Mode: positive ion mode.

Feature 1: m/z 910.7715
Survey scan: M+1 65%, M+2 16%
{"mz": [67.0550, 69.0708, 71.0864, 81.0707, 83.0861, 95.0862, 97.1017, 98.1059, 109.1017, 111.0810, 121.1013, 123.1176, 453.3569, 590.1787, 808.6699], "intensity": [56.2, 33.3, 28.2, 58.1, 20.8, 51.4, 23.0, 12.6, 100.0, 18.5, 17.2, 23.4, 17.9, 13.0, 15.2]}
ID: No confident formula. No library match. Observed at 45.0 min. CE 30.

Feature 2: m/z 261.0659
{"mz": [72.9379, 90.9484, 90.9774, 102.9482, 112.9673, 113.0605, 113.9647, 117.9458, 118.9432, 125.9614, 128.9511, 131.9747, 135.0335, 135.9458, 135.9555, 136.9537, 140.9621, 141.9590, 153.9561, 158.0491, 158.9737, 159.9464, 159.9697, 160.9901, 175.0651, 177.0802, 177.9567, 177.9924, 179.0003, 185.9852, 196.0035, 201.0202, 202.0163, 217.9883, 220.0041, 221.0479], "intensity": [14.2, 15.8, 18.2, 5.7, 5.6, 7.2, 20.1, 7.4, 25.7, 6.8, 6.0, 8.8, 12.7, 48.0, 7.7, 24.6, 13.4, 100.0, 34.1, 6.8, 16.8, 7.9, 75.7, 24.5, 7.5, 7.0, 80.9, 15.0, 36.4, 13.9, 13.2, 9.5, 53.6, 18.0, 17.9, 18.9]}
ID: Reads as iron adduct ion (FeC9H19NO4+). Observed at 44.7 min. CE 30.

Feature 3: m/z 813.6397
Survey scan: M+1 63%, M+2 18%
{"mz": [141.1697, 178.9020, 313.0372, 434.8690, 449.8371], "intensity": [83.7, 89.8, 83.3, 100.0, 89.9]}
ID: Tentative composition C49H90KO6+. This ion alone may not settle the call. Some main peaks are unassigned, so the spectrum may be mixed. Observed at 45.1 min. CE 30.

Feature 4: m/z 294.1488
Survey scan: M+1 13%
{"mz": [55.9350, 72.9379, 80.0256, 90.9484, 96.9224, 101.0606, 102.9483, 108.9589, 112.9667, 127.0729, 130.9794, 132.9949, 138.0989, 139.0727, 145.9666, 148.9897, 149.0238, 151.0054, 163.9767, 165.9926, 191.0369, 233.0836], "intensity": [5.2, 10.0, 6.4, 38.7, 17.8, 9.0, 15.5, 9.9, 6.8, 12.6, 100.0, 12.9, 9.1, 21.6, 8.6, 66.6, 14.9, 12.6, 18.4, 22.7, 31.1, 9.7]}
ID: Reads as iron adduct ion (FeC12H30O4+). Observed at 44.7 min. CE 30.

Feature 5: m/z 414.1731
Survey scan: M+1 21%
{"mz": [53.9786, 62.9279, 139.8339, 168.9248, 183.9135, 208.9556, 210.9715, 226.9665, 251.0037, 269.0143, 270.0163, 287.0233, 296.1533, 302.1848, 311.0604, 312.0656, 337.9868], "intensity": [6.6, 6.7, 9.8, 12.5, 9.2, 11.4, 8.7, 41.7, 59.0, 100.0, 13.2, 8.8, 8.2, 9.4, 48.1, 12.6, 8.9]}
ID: Reads as iron adduct ion (FeC16H38O6S+). Observed at 45.0 min. CE 30.

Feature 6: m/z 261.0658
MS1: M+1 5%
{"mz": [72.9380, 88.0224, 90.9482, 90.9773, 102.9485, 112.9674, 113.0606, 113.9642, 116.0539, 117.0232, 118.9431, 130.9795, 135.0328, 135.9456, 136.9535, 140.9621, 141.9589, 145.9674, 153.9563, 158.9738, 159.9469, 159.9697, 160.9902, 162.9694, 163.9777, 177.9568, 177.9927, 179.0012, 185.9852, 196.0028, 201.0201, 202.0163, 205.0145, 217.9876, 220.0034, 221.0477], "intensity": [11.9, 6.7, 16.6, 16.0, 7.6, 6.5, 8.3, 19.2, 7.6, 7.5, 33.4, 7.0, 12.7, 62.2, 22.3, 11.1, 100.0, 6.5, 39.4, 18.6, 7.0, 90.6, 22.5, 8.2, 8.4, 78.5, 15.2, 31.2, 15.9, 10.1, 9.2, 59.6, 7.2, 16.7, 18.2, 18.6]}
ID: Reads as iron adduct ion (FeC9H19NO4+). Observed at 45.0 min. CE 30.

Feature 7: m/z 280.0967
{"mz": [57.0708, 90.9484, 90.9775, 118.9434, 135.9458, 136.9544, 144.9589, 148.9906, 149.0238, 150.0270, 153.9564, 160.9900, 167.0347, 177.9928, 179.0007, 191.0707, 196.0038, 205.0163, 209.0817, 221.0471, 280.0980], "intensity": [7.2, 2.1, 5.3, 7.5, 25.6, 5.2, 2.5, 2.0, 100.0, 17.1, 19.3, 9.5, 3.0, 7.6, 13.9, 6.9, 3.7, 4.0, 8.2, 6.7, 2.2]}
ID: Tentative formulas, best first: C17H14NO3+, score 0.51. Top candidate: [M+H]+ of C17H13NO3. If C17H14NO3+: main product ions: 191.0707 C11H11O3+, 149.0238 C8H5O3+. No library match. Observed at 45.0 min. CE 30.

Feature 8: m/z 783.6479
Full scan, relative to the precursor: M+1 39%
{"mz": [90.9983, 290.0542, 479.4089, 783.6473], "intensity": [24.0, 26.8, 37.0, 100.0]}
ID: Composition C48H88NaO6+; not identified further. This ion alone may not settle the call. Observed at 44.7 min. CE 30.

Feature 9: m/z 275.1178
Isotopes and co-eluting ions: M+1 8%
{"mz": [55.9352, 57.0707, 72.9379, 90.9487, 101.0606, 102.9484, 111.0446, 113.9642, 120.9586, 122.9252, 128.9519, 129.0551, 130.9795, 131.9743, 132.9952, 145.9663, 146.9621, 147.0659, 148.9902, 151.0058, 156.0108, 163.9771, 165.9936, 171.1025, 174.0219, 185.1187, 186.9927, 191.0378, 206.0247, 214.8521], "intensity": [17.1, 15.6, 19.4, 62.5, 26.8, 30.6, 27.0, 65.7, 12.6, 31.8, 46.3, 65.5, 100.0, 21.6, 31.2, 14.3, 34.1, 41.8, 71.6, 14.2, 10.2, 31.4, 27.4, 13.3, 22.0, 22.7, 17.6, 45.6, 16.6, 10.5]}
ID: Reads as iron adduct ion (FeC11H25NO3+). Observed at 45.0 min. CE 30.

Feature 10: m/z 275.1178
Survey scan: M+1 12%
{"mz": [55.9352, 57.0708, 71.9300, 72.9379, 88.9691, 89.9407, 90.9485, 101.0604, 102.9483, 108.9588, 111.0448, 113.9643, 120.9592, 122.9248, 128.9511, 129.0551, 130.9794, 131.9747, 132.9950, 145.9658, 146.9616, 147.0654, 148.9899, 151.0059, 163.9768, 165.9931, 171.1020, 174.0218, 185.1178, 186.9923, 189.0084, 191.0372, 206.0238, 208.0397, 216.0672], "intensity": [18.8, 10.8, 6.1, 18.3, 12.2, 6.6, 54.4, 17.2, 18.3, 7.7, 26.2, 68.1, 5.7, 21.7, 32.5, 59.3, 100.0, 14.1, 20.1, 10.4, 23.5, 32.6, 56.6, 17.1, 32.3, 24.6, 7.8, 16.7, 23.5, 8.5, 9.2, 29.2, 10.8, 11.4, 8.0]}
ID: Reads as iron adduct ion (FeC11H25NO3+). Observed at 44.7 min. CE 30.

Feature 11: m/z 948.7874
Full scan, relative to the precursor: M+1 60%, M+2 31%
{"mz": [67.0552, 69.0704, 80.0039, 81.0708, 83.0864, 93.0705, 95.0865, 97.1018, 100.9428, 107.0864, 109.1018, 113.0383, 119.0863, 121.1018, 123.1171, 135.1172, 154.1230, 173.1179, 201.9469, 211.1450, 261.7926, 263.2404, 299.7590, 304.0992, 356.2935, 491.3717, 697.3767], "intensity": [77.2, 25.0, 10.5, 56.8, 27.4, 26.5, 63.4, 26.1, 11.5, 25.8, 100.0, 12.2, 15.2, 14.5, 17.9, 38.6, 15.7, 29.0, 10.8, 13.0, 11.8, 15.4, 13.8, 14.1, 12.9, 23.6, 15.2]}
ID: No confident formula. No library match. Observed at 44.9 min. CE 30.

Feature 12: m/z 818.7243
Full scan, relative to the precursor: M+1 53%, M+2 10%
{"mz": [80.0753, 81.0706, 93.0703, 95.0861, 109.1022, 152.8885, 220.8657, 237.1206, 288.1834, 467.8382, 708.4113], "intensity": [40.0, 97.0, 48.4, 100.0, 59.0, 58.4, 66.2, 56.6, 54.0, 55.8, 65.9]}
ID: Tentative composition C51H96NO6+. This scan alone may not settle the call. Observed at 44.9 min. CE 30.
Peak formulas, by exact mass: 109.1022: C8H13+; 95.0861: C7H11+; 93.0703: C7H9+; 81.0706: C6H9+

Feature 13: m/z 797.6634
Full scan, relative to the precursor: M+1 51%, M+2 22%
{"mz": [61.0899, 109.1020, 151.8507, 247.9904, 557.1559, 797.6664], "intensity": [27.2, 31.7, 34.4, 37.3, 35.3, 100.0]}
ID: Composition C49H90NaO6+; not identified further. This ion alone may not settle the call. Some main peaks are unassigned, so the spectrum may be mixed. Observed at 45.0 min. CE 30.

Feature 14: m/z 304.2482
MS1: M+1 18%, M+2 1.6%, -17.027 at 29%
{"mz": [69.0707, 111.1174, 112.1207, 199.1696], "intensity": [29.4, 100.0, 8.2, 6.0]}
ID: Likely 2,2,4-Trimethyl-1,3-pentadienol diisobutyrate, CC(C)C(=O)OCC(C)(C)C(OC(=O)C(C)C)C(C)C (C16H30O4, [M+NH4]+). Likely class: Carboxylic acids and derivatives. Observed at 44.6 min. CE 30.
Chance of each structure for C16H30O4 [M+NH4]+: 2,2,4-Trimethyl-1,3-pentadienol diisobutyrate, CC(C)C(=O)OCC(C)(C)C(OC(=O)C(C)C)C(C)C: 0.87; (3-butanoyloxy-2,2,4-trimethylpentyl) butanoate, CCCC(=O)OCC(C)(C)C(OC(=O)CCC)C(C)C: 0.04; not listed: 0.09
Peak formulas, by exact mass: 199.1696: C12H23O2+ (C4H11NO2 lost); 111.1174: C8H15+ (C8H19NO4 lost); 69.0707: C5H9+

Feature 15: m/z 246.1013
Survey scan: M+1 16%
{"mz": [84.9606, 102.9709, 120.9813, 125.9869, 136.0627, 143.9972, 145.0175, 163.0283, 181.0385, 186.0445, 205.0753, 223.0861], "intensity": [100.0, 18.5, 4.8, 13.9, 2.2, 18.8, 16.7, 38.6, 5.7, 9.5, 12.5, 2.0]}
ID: Reads as calcium adduct ion (CaC9H20NO4+). Observed at 44.9 min. CE 30.

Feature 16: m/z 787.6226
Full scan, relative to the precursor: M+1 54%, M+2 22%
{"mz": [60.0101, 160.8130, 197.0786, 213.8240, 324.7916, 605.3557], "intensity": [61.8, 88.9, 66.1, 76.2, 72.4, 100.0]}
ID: Composition C47H88KO6+; not identified further. This ion alone may not settle the call. Some main peaks are unassigned, so the spectrum may be mixed. Observed at 44.7 min. CE 30.

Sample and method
Study organism: Reticulitermes speratus
Mass spectrometer: Q Exactive
Sample: organism: Reticulitermes speratus; tissue: Secondary queen midgut content; sex: female
